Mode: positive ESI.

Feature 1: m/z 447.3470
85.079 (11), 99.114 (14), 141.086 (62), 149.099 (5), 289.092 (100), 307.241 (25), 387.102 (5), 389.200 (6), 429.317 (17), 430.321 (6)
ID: Tentative composition C28H47O4+. A better scan would help confirm this. Some main peaks are unassigned, so the spectrum may be mixed. Eluted at 5353 s.

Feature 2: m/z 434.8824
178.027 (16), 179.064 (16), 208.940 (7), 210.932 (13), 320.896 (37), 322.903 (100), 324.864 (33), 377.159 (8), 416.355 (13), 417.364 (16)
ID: Reads as inorganic or metal-containing ion. A better scan would help confirm this. Estimated probability 0.78. Eluted at 5400 s.

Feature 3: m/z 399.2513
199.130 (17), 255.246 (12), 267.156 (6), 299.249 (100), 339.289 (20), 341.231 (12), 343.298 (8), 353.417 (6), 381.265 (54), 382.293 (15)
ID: The ion is C18H40O7P+. A better scan would help confirm this. Some main peaks are unassigned, so the spectrum may be mixed. Eluted at 5246 s.

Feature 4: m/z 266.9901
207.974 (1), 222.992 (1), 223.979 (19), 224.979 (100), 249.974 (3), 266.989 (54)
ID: Reads as inorganic or metal-containing ion. Estimated probability 0.80. Eluted at 5402 s.

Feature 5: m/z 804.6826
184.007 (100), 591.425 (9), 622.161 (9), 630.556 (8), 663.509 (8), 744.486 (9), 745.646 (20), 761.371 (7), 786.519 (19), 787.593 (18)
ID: Tentative composition C46H95NO7P+. A better scan would help confirm this. Eluted at 5319 s.

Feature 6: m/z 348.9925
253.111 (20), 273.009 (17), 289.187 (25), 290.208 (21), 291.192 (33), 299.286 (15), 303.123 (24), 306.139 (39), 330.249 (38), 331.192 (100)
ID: Reads as inorganic or metal-containing ion. A better scan would help confirm this. Estimated probability 0.78. Eluted at 5348 s.

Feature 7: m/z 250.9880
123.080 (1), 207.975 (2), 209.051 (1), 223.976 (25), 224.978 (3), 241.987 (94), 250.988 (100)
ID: Reads as inorganic or metal-containing ion. Estimated probability 0.80. Eluted at 5277 s.

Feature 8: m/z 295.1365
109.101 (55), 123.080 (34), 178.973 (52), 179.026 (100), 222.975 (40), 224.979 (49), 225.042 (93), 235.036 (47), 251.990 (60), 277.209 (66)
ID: Fragments with one fitting formula: 123.080 C8H11O+, 109.101 C8H13+. Formula: undetermined. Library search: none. Eluted at 5350 s.

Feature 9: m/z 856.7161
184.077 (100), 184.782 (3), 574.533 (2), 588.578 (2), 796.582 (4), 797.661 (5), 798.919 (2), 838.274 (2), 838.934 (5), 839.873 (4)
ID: Tentative composition C50H99NO7P+. Eluted at 5290 s.

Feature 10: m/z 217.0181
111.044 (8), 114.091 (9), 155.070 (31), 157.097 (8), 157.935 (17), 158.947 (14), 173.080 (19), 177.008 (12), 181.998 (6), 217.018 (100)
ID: Fragments with one fitting formula: 111.044 C6H7O2+. Formula: undetermined. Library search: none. Eluted at 5309 s.

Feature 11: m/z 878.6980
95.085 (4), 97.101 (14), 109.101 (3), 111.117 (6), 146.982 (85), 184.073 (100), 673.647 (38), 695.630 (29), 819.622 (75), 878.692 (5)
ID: Losses from the precursor: C3H9N to 819.622. Fragments with one fitting formula: 111.117 C8H15+, 97.101 C7H13+. Formula: undetermined. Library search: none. Eluted at 5301 s.

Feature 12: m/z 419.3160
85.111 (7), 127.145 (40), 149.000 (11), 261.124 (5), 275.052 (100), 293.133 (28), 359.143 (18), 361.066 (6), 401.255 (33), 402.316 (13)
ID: Tentative composition C26H43O4+. A better scan would help confirm this. Some main peaks are unassigned, so the spectrum may be mixed. Eluted at 5244 s.

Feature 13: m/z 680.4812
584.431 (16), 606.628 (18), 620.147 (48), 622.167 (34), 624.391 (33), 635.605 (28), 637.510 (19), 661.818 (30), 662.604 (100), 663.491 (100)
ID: Tentative composition C42H67NO4P+. This ion alone may not settle the call. Eluted at 5235 s.

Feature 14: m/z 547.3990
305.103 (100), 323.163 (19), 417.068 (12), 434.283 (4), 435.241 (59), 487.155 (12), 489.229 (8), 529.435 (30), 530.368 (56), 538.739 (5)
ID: The ion is C33H55O6+. A better scan would help confirm this. Some main peaks are unassigned, so the spectrum may be mixed. Eluted at 5387 s.

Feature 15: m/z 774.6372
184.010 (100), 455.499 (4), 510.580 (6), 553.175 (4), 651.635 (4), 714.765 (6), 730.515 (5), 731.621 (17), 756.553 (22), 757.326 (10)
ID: Tentative composition C44H89NO7P+. Eluted at 5261 s.

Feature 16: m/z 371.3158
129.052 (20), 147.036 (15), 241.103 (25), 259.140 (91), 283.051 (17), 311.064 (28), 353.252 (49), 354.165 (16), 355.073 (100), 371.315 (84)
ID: The ion is C22H43O4+. A better scan would help confirm this. Some main peaks are unassigned, so the spectrum may be mixed. Eluted at 5397 s.

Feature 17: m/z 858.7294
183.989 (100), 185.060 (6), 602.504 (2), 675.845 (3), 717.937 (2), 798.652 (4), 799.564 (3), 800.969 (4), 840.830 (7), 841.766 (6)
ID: Tentative composition C50H101NO7P+. This ion alone may not settle the call. Eluted at 5313 s.

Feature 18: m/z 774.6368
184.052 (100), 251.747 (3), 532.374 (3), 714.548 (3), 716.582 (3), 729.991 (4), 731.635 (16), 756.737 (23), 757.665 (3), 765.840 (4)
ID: A weak lead: PC O-36:1, C44H88NO7P, [M+H]+. Estimated probability 0.56. Eluted at 5390 s.

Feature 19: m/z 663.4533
439.203 (12, C26H32O4P+), 495.265 (100, C30H40O4P+), 551.328 (72, C34H48O4P+), 607.390 (19, C38H56O4P+ loss of C4H8), 663.454 (2, C42H64O4P+ precursor)
ID: Likely Tris(2,4-di-tert-butylphenyl)phosphate, CC(C)(C)c1ccc(OP(=O)(Oc2ccc(C(C)(C)C)cc2C(C)(C)C)Oc2ccc(C(C)(C)C)cc2C(C)(C)C)c(C(C)(C)C)c1 (C42H63O4P, [M+H]+). Likely class: Organic phosphoric acids and derivatives. Estimated probability 0.80. Eluted at 5336 s.
Candidates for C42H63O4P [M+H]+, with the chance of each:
Tris(2,4-di-tert-butylphenyl)phosphate, CC(C)(C)c1ccc(OP(=O)(Oc2ccc(C(C)(C)C)cc2C(C)(C)C)Oc2ccc(C(C)(C)C)cc2C(C)(C)C)c(C(C)(C)C)c1 (80%)
tris(3,5-ditert-butylphenyl) phosphate, CC(C)(C)c1cc(OP(=O)(Oc2cc(C(C)(C)C)cc(C(C)(C)C)c2)Oc2cc(C(C)(C)C)cc(C(C)(C)C)c2)cc(C(C)(C)C)c1 (4%)
other (16%)

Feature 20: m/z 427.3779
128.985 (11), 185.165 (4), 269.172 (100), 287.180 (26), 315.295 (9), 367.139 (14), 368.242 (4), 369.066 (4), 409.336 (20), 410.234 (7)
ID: The ion is C26H51O4+. A better scan would help confirm this. Some main peaks are unassigned, so the spectrum may be mixed. Eluted at 5333 s.

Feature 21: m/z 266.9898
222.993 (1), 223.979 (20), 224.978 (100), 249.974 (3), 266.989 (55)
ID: Reads as inorganic or metal-containing ion. Estimated probability 0.80. Eluted at 5337 s.

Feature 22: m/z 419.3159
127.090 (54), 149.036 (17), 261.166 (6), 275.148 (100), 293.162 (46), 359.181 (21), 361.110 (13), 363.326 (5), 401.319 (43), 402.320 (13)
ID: Tentative composition C26H43O4+. A better scan would help confirm this. Some main peaks are unassigned, so the spectrum may be mixed. Eluted at 5372 s.

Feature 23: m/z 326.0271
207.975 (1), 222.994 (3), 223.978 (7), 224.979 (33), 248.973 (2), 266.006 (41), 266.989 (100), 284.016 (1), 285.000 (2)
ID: Reads as inorganic or metal-containing ion. A better scan would help confirm this. Estimated probability 0.78. Eluted at 5339 s.

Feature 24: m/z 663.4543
439.203 (13, C26H32O4P+), 495.265 (100, C30H40O4P+), 551.327 (73, C34H48O4P+), 607.390 (20, C38H56O4P+ loss of C4H8), 663.457 (2, C42H64O4P+ precursor)
ID: Likely Tris(2,4-di-tert-butylphenyl)phosphate, CC(C)(C)c1ccc(OP(=O)(Oc2ccc(C(C)(C)C)cc2C(C)(C)C)Oc2ccc(C(C)(C)C)cc2C(C)(C)C)c(C(C)(C)C)c1 (C42H63O4P, [M+H]+). Estimated probability 0.80. Eluted at 5401 s.
Candidates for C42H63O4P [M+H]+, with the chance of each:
Tris(2,4-di-tert-butylphenyl)phosphate, CC(C)(C)c1ccc(OP(=O)(Oc2ccc(C(C)(C)C)cc2C(C)(C)C)Oc2ccc(C(C)(C)C)cc2C(C)(C)C)c(C(C)(C)C)c1 (80%)
tris(3,5-ditert-butylphenyl) phosphate, CC(C)(C)c1cc(OP(=O)(Oc2cc(C(C)(C)C)cc(C(C)(C)C)c2)Oc2cc(C(C)(C)C)cc(C(C)(C)C)c2)cc(C(C)(C)C)c1 (4%)
other (16%)

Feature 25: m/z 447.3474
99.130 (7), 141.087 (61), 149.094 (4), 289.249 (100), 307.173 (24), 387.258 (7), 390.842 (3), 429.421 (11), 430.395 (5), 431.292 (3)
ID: Tentative composition C28H47O4+. Some main peaks are unassigned, so the spectrum may be mixed. Eluted at 5289 s.

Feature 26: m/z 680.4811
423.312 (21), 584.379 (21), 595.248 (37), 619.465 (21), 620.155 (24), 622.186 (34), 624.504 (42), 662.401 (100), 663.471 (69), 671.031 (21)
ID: Tentative composition C42H67NO4P+. This ion alone may not settle the call. Eluted at 5362 s.

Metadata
Organism: Homo sapiens
Acquired on: LTQ Orbitrap Velos
Sample metadata: strain: Calu-3; material: cultured lung cells, lipid extract; method: lipidomics LC-MS/MS, positive mode, C18 column, LTQ Orbitrap Velos; treatment: mock infection; time: 12 h; extract: MPLEx chloroform/methanol, organic phase (lipids)
Title: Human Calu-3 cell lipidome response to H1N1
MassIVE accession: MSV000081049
